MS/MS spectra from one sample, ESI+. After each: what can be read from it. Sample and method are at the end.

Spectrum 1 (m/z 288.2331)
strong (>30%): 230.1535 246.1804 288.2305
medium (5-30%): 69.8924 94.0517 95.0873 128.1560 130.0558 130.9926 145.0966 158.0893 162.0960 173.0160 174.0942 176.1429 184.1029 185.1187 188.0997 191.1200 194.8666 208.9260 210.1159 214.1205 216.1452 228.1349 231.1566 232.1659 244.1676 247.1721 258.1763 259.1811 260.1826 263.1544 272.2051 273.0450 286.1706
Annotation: Best ion formula, uncertain: C19H30NO+. This scan alone may not settle the call. Some main peaks are unassigned, so the spectrum may be mixed. tR 7.3 min.

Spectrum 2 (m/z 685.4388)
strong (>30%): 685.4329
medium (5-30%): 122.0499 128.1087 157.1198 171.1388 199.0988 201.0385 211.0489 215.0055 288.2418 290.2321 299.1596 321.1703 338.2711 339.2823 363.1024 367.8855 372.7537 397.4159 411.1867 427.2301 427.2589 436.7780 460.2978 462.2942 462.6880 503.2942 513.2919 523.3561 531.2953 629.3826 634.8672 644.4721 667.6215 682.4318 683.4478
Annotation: The ion is C42H63NaO4P+. Another ion of the same compound would help confirm this. tR 7.3 min.

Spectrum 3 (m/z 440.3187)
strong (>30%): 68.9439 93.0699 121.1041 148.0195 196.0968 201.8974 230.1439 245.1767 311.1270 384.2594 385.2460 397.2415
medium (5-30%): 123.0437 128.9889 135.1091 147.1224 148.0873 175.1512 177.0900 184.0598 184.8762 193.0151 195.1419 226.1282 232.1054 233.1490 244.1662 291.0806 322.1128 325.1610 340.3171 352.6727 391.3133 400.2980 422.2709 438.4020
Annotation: Best ion formula, uncertain: C28H42NO3+. This scan alone may not settle the call. Some main peaks are unassigned, so the spectrum may be mixed. tR 7.4 min.

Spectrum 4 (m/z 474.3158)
strong (>30%): 250.0621 306.1259 [C16H21NO3P+ loss of C12H24] 362.1851 [C20H29NO3P+ loss of C8H16] 363.1891 471.3605
medium (5-30%): 135.1160 [C10H15+] 148.1090 174.0267 175.0363 191.1365 202.1463 229.1010 [C18H13+] 233.0342 [C12H10O3P+] 249.9884 251.0656 252.8762 307.1271 307.1968 320.1154 338.3041 362.1397 367.6565 390.2547 402.3953 418.2567 472.3106 472.3573 472.5572 474.3179
weak (<5%): 147.1055 169.0414 301.1636 307.0852 364.1689 364.1955 441.1651
Annotation: C28H45NO3P+; most likely C28H44NO3P as [M+H]+. No structure assigned. tR 7.4 min.
Ranked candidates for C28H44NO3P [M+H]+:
CC(C)(C)c1ccc(OP(N)(=O)Oc2ccc(C(C)(C)C)cc2C(C)(C)C)c(C(C)(C)C)c1 (in silico): 0.15
not listed: 0.85

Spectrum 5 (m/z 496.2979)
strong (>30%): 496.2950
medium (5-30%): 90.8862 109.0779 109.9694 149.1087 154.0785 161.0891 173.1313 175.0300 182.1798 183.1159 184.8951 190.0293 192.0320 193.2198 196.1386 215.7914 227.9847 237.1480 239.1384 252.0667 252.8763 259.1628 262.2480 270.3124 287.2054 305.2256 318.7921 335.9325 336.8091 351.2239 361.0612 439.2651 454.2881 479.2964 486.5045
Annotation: Best ion formula, uncertain: C28H44NNaO3P+. Another ion of the same compound would help confirm this. tR 7.4 min.

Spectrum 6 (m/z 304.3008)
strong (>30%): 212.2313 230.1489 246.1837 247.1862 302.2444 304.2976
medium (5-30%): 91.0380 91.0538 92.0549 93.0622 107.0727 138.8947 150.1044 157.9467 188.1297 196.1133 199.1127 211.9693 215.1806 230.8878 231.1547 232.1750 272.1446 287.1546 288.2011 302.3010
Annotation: Best ion formula, uncertain: C21H38N+. Some main peaks are unassigned, so the spectrum may be mixed. tR 7.5 min.

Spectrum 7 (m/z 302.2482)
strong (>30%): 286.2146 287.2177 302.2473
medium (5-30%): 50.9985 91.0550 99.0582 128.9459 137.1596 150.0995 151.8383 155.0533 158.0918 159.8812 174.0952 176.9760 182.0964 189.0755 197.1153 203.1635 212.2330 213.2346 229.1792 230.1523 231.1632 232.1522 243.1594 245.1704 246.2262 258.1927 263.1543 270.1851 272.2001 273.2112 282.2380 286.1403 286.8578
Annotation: Best ion formula, uncertain: C20H32NO+. tR 7.6 min.

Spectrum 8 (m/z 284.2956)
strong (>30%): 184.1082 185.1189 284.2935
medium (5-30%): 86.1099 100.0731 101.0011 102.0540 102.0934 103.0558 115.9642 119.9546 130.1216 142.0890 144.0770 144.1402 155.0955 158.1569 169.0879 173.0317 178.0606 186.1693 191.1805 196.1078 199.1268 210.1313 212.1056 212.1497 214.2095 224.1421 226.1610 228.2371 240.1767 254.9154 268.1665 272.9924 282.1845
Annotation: Best ion formula, uncertain: C18H38NO+. This scan alone may not settle the call. Some main peaks are unassigned, so the spectrum may be mixed. tR 7.6 min.

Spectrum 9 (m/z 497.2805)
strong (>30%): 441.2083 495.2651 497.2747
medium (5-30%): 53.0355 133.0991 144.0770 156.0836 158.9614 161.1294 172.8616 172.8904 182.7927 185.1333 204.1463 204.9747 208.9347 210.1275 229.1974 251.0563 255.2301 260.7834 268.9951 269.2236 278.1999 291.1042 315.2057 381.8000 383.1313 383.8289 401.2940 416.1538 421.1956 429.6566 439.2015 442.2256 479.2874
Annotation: Best ion formula, uncertain: C28H43NaO4P+. Another ion of the same compound would help confirm this. tR 7.6 min.

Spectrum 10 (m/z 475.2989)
strong (>30%): 251.0451 [C12H12O4P+] 307.1073 [C16H20O4P+ loss of C12H24]
medium (5-30%): 147.1151 [C11H15+] 161.1294 171.1075 233.0370 252.0483 253.0485 289.0957 [C16H18O3P+ loss of C12H26O] 308.1112 345.1499 346.1792 363.1686 [C20H28O4P+ loss of C8H16] 364.1790 365.1723 401.2230 [C24H34O3P+ loss of C4H10O] 402.2292 457.2790 473.2929
weak (<5%): 128.9504 132.0929 139.8817 160.0750 182.1689 215.0317 229.7630 247.7965 249.7712 250.0513 250.7662 283.9594 295.2928 325.1133 346.1554 389.0916 435.2651 [C25H40O4P+ loss of C3H4]
Annotation: Tentatively bis(2,4-ditert-butylphenyl) hydrogen phosphate, CC(C)(C)c1ccc(OP(=O)(O)Oc2ccc(C(C)(C)C)cc2C(C)(C)C)c(C(C)(C)C)c1 (C28H43O4P, [M+H]+). This scan alone may not settle the call. tR 7.6 min.
Ranked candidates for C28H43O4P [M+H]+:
bis(2,4-ditert-butylphenyl) hydrogen phosphate, CC(C)(C)c1ccc(OP(=O)(O)Oc2ccc(C(C)(C)C)cc2C(C)(C)C)c(C(C)(C)C)c1: 0.59
not listed: 0.41

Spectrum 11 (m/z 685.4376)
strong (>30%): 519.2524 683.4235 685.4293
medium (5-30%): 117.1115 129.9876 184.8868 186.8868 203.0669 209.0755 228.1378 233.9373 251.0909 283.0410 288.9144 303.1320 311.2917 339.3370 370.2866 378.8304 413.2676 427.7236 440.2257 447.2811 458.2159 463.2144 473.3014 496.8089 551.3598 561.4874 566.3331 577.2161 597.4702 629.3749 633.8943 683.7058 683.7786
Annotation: The ion is C42H63NaO4P+. Another ion of the same compound would help confirm this. tR 7.7 min.

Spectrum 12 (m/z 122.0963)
strong (>30%): 106.0614 107.0711 122.0955 [precursor]
medium (5-30%): 56.0099 92.0491 [C6H6N+ loss of C2H6]
Annotation: Best ion formula, uncertain: C8H12N+. This scan alone may not settle the call. tR 7.9 min.
Ranked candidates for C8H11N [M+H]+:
N,N-Dimethylaniline, CN(C)c1ccccc1: 0.30
2,4,6-Trimethylpyridine, Cc1cc(C)nc(C)c1: 0.03
not listed: 0.67

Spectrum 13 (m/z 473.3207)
strong (>30%): 249.0651 [C13H14O3P+] 305.1280 [C17H22O3P+ loss of C12H24] 306.1300 361.1906 [C21H30O3P+ loss of C8H16] 362.1916
medium (5-30%): 104.0565 121.1019 [C9H13+] 148.1164 152.0543 155.0277 162.9321 172.8146 173.0363 173.0580 175.1486 [C13H19+] 188.0289 212.0883 215.8090 229.0981 235.0592 238.7569 242.8835 250.0709 251.0462 252.0565 287.7353 299.8802 330.0812 331.1851 339.7813 352.9382 363.1870 373.1844 417.2493 [C25H38O3P+ loss of C4H8] 418.2462 471.3687
Annotation: C29H46O3P+; most likely C29H45O3P as [M+H]+. No structure assigned. Likely class: Benzene and substituted derivatives. This scan alone may not settle the call. tR 8.1 min.
Ranked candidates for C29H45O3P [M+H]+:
CC(C)(C)c1ccc(OP(C)(=O)Oc2ccc(C(C)(C)C)cc2C(C)(C)C)c(C(C)(C)C)c1: 0.20
bis(2,4-ditert-butylphenyl) methyl phosphite, COP(Oc1ccc(C(C)(C)C)cc1C(C)(C)C)Oc1ccc(C(C)(C)C)cc1C(C)(C)C: 0.11
Cc1cc(C(C)(C)C)c(OP(O)Oc2ccc(C(C)(C)C)cc2C(C)(C)C)c(C(C)(C)C)c1: 0.09
not listed: 0.60

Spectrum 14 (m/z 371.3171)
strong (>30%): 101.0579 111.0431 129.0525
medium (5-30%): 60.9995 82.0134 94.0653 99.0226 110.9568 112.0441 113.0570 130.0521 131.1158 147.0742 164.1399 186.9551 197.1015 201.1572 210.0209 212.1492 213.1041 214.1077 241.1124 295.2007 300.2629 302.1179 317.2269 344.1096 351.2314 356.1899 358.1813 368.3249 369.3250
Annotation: Best ion formula, uncertain: C22H43O4+. Some main peaks are unassigned, so the spectrum may be mixed. tR 8.1 min.

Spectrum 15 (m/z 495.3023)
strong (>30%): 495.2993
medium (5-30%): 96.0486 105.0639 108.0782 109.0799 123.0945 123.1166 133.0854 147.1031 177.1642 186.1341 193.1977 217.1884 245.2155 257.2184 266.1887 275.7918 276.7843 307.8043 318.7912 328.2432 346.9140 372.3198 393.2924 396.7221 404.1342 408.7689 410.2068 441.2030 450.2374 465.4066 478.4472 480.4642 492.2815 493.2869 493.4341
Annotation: The ion is C29H45NaO3P+. Another ion of the same compound would help confirm this. tR 8.1 min.

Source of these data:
Instrument: maXis
Sample: run type: standard; extract: methanol; dose: 10 µM
Dataset: NIH Pharmacologically Active Library
